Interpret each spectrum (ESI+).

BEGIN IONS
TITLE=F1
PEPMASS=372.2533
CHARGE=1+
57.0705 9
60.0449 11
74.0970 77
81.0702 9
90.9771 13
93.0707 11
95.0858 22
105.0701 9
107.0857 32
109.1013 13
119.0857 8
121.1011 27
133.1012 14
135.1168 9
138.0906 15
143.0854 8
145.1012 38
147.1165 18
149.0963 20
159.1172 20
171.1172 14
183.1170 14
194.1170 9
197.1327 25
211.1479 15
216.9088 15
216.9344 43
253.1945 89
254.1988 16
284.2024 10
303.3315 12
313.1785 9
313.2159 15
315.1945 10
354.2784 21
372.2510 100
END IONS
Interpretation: Low-mass fragments fit 171.1172 C13H15+, 159.1172 C12H15+, 149.0963 C10H13O+, 145.1012 C11H13+, 143.0854 C11H11+, 135.1168 C10H15+, 119.0857 C9H11+, 109.1013 C8H13+, 107.0857 C8H11+, 105.0701 C8H9+, 95.0858 C7H11+, 81.0702 C6H9+, 74.0970 C4H12N+, 60.0449 C2H6NO+. Formula: undetermined. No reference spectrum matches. Eluted at 6.8 min.

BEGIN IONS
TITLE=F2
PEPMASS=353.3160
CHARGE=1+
57.0704 10 C4H9+
60.0449 9 C2H6NO+
67.0549 3
73.0474 4
74.0970 100 C4H12N+
75.1005 4
80.9483 4
81.0702 9 C6H9+
85.0650 4
89.0601 3
90.9767 5
91.0572 5
95.0859 8 C7H11+
107.0857 4
109.1014 3
121.1013 5
185.0965 6
218.2361 14
251.1774 5
277.2149 5
285.0084 4
303.3280 4
END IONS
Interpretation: Tentative composition C21H41N2O2+. Eluted at 6.8 min.

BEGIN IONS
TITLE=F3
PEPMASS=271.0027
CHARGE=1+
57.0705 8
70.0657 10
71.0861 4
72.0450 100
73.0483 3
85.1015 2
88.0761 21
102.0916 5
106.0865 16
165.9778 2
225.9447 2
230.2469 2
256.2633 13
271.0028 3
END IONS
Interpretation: Low-mass fragments fit 70.0657 C4H8N+. Formula: undetermined. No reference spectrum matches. Eluted at 6.8 min.

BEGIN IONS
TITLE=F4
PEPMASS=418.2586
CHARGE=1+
55.0549 1
57.0706 14 C4H9+
60.0451 2
71.0861 18 C5H11+
74.0970 100 C4H12N+
75.1002 4
80.9482 2
85.1016 7 C6H13+
90.9768 2
107.0852 2
148.0058 1
149.0231 11 C8H5O3+
241.7319 1
242.9917 2
264.0201 1
292.9589 1
END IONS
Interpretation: Tentative composition C24H36NO5+. Eluted at 6.9 min.

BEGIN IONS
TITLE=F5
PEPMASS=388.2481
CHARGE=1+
74.0971 22 C4H12N+
95.0859 7 C7H11+
143.0856 4 C11H11+
145.1012 4
147.1167 4 C11H15+
149.0234 4 C8H5O3+
157.1011 4
159.1164 9 C12H15+
171.1167 12 C13H15+
173.1320 13 C13H17+
174.1356 4
185.1326 14 C14H17+
187.1116 5 C13H15O+
195.1168 5 C15H15+
198.1395 4
199.1470 5
211.1480 10 C16H19+
213.1266 7
213.1636 35 C16H21+
214.1665 7
226.1706 4
227.1777 4
241.1951 59 C18H25+
242.1985 13
251.1795 16 C19H23+
252.1817 5
254.1662 6
269.1566 4
269.1899 100 C19H25O+
270.1932 24
271.1684 12
273.1854 13 C18H25O2+
297.1827 8
301.2136 4
329.2104 35
330.2147 8
END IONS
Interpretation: Tentative composition C23H34NO4+. Eluted at 6.9 min.

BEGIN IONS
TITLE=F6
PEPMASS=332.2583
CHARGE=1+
58.0656 9 C3H8N+
60.0450 14 C2H6NO+
69.0702 9 C5H9+
71.0495 6 C4H7O+
74.0967 18 C4H12N+
81.0703 15 C6H9+
83.0859 5 C6H11+
93.0700 12 C7H9+
95.0857 11 C7H11+
97.1011 5 C7H13+
100.0763 5 C5H10NO+
107.0859 19 C8H11+
109.0648 14 C7H9O+
109.1011 13 C8H13+
121.1010 22
123.1168 18 C9H15+
131.0853 10 C10H11+
133.1013 7
135.0806 5 C9H11O+
135.1163 13 C10H15+
145.1007 6 C11H13+
147.1168 8 C11H15+
149.0955 13 C10H13O+
149.1322 5 C11H17+
151.1115 6 C10H15O+
159.1160 7
161.1315 6
163.1120 10 C11H15O+
163.1482 7 C12H19+
167.9928 18
199.1468 6
255.2086 8
273.2194 21
290.2485 23 C19H32NO+ (loss of C2H2O)
315.1964 10
332.2583 100 C21H34NO2+ (precursor)
END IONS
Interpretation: C21H34NO2+; most likely C21H33NO2 as [M+H]+. No structure assigned. Eluted at 6.9 min.

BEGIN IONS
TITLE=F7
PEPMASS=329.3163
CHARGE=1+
57.0706 13 C4H9+
60.0451 39 C2H6NO+
69.0705 9 C5H9+
74.0970 100 C4H12N+
75.1003 8
81.0703 15 C6H9+
83.0860 10 C6H11+
95.0857 16 C7H11+
97.1011 9 C7H13+
107.0856 8 C8H11+
109.1016 20 C8H13+
119.0857 7 C9H11+
121.1009 10
123.1169 24 C9H15+
145.1011 7 C11H13+
147.0801 10
149.0957 8 C10H13O+
159.1173 10 C12H15+
161.0597 31
171.1169 7
179.1793 10 C13H23+
187.0745 7
187.1123 18
197.1900 7 C13H25O+
203.1069 41
213.1644 7
215.1066 8
217.9950 24
243.1380 8
267.1729 7
269.1898 10
271.1686 13
273.2207 13
285.1856 10
289.1429 12
290.2472 11
END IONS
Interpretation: Tentative composition C19H41N2O2+. This spectrum alone may not be enough to confirm it. Eluted at 7.0 min.

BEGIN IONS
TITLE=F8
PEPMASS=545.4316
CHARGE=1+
57.0705 11 C4H9+
74.0970 100 C4H12N+
75.1004 5
107.0853 4
395.2945 31
396.2986 13
END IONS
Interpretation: Tentative composition C33H57N2O4+. Another ion of the same compound would help confirm this. Eluted at 7.0 min.

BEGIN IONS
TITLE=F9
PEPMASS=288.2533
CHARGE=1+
55.0551 8 C4H7+
56.0503 11 C3H6N+
57.0706 22 C4H9+
58.0659 8 C3H8N+
69.0707 6 C5H9+
71.0860 14 C5H11+
74.0606 8 C3H8NO+
74.0969 10 C4H12N+
81.0703 10 C6H9+
85.1016 8 C6H13+
88.0761 19 C4H10NO+
90.9772 52
95.0860 16 C7H11+
98.9267 6
102.0553 43 C4H8NO2+
105.0701 7 C8H9+
106.0865 22 C4H12NO2+
107.0858 11 C8H11+
109.0650 7 C7H9O+
109.1015 14 C8H13+
113.0600 6 C6H9O2+
116.0709 100 C5H10NO2+
121.1011 10
127.9198 7
133.1004 11
135.1161 7
147.1173 7 C11H15+
159.1168 8
187.1104 7
191.1792 9 C14H23+ (loss of C2H11NO3)
225.1256 6
242.2478 35 C15H32NO+ (loss of CH2O2)
288.2530 74 C16H34NO3+ (precursor)
END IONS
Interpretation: C16H34NO3+; most likely C16H33NO3 as [M+H]+. No structure assigned. Eluted at 7.2 min.
Candidates for C16H33NO3 [M+H]+, with the chance of each: 2-(dodecylamino)-3-hydroxybutanoic acid, CCCCCCCCCCCCNC(C(=O)O)C(C)O (0.07) | Lauryl diethanolamide, CCCCCCCCCCCC(=O)N(CCO)CCO (0.05) | CCCCCCCCCCCCCNC(CO)C(=O)O (0.03) | something else (0.85)

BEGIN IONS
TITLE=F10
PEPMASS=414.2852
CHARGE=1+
57.0706 13 C4H9+
61.0545 5
69.0706 6 C5H9+
74.0970 100
83.0860 18 C6H11+
90.9773 6
95.0860 10 C7H11+
111.0807 9 C7H11O+
129.0910 58 C7H13O2+
137.0617 5
145.1015 6 C11H13+
147.1171 6 C11H15+
203.1080 6 C13H15O2+
215.1785 5
225.2250 8
333.2420 13
351.2565 6
END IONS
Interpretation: Composition C22H40NO6+; not identified further. A better scan would help confirm this. Eluted at 7.2 min.

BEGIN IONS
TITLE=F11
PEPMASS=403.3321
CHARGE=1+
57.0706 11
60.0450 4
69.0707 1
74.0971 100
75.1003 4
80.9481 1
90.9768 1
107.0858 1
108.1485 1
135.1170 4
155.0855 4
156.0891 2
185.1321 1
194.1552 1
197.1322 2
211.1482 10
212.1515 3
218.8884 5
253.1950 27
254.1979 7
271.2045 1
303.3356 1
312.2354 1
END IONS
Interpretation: Low-mass fragments fit 74.0971 C4H12N+. Tentative formulas, best first: C25H43N2O2+, score 0.48. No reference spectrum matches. Eluted at 7.2 min.

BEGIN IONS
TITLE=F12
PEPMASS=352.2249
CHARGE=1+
55.0184 2 C3H3O+
57.0704 2 C4H9+
69.0705 4 C5H9+
74.0971 14 C4H12N+
80.9484 3
81.0704 3 C6H9+
82.0265 2 C2H5NNaO+
83.0858 6 C6H11+
84.0893 3
90.9772 2
91.0577 2
93.0702 1 C7H9+
95.0860 2 C7H11+
97.0647 2 C6H9O+
107.0858 2 C8H11+
111.0804 2 C7H11O+
129.0911 9 C7H13O2+
130.0944 5
133.1009 2
147.1168 3 C11H15+
227.1059 2
271.2061 2 C19H27O+ (loss of C2H4NNaO)
306.9059 1
309.1843 3
352.2245 100 C21H31NNaO2+ (precursor)
END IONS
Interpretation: Tentative composition C21H31NNaO2+. Another ion of the same compound would help confirm this. Eluted at 7.2 min.

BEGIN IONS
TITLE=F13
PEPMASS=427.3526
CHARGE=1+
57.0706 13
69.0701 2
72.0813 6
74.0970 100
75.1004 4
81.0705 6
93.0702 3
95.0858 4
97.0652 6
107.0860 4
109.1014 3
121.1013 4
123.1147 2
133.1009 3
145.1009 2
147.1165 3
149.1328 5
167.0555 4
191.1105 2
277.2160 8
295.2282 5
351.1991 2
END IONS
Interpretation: Tentative formulas, best first: C24H47N2O4+, score 0.64. The first would be C24H46N2O4 as [M+H]+. If C24H47N2O4+: fragment formulas: 295.2282 C18H31O3+, 149.1328 C11H17+, 107.0860 C8H11+, 97.0652 C6H9O+, 95.0858 C7H11+, 81.0705 C6H9+, 74.0970 C4H12N+, 72.0813 C4H10N+, 57.0706 C4H9+. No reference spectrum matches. Eluted at 7.2 min.

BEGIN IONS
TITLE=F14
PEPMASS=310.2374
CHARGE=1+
57.0707 6 C4H9+
60.0451 100 C2H6NO+
69.0704 5 C5H9+
74.0970 27 C4H12N+
81.0703 14 C6H9+
83.0861 7 C6H11+
90.9772 7
92.9275 5
93.0701 6 C7H9+
95.0857 18 C7H11+
105.0697 6 C8H9+
107.0855 7 C8H11+
109.1014 15 C8H13+
119.0859 5 C9H11+
121.1011 9
133.1010 6
135.1167 9 C10H15+
137.1324 10 C10H17+
143.0846 5
147.1157 6
155.0853 12 C12H11+
159.1161 5
169.1006 5 C13H13+
171.1165 13
173.1327 5
183.1162 6
185.0957 6
191.1794 77 C14H23+
192.1826 12
193.1004 5
197.1321 9 C15H17+
211.1475 15
215.1787 6
233.1891 13
251.1997 10
253.1949 29
END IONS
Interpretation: C18H32NO3+; most likely C18H31NO3 as [M+H]+. No structure assigned. Eluted at 7.2 min.
Candidates for C18H31NO3 [M+H]+, with the chance of each: 2-acetamidotetradeca-5,7-dien-3-yl acetate, CCCCCCC=CC=CCC(OC(C)=O)C(C)NC(C)=O (0.14) | something else (0.86)

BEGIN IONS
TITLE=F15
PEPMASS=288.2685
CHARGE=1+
55.0548 12 C4H7+
57.0705 50 C4H9+
67.0547 14 C5H7+
69.0704 21 C5H9+
70.0657 25 C4H8N+
71.0860 30 C5H11+
81.0703 65 C6H9+
83.0857 14 C6H11+
85.1018 10 C6H13+
88.0761 70
90.9772 35
93.0701 28 C7H9+
95.0859 53 C7H11+
105.0704 25 C8H9+
106.0866 100
107.0854 32 C8H11+
109.1014 31 C8H13+
119.0860 27 C9H11+
121.1013 47
123.1168 30 C9H15+
131.0854 13 C10H11+
133.1010 23
135.1168 27 C10H15+
145.1010 25 C11H13+
147.1175 30 C11H15+
149.1327 24 C11H17+
159.1164 27 C12H15+
161.1320 25 C12H17+
173.1324 21 C13H17+
175.1481 21 C13H19+
187.1483 11 C14H19+
189.1637 12 C14H21+ (loss of C6H13N)
191.1790 12 C14H23+ (loss of C6H11N)
201.1638 31 C15H21+ (loss of C5H13N)
215.1791 14 C16H23+ (loss of C4H11N)
271.2412 50
END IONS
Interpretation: Tentative composition C20H34N+. Eluted at 7.3 min.
Candidates for C20H33N [M+H]+, with the chance of each: CC(C)C1=CC2=CCC3C(C)(CN)CCCC3(C)C2CC1 (0.20) | CC(=CCN)CC=CC(C)C=CC1=C(C)CCCC1(C)C (0.14) | CC(C=CC1=C(C)CCCC1(C)C)=CCCC(C)=CCN (0.05) | something else (0.61)

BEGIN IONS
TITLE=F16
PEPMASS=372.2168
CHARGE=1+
55.0549 6 C4H7+
60.0450 18 C2H6NO+
74.0969 6 C4H12N+
83.0860 13 C6H11+
84.0893 1
169.1018 1
197.0959 9 C14H13O+
198.0998 2
199.1108 2
211.1115 2
213.0910 3
225.0909 37 C15H13O2+
225.1279 1
226.0942 8
227.1042 1
239.1066 2
267.1741 5 C19H23O+
268.1759 1
295.1690 79 C20H23O2+ (loss of C2H7NO2)
296.1724 19
297.1754 2
354.2058 100
355.2091 28
356.2112 4
END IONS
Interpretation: Composition C22H30NO4+; not identified further. Eluted at 7.4 min.

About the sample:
Source given for the study: environmental samples
MS platform: Q Exactive HF
Preparation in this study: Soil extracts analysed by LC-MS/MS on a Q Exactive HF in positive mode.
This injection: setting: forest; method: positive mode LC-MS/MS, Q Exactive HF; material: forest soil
Data set: Tuebingen Forest Soil Meta-Metabolome
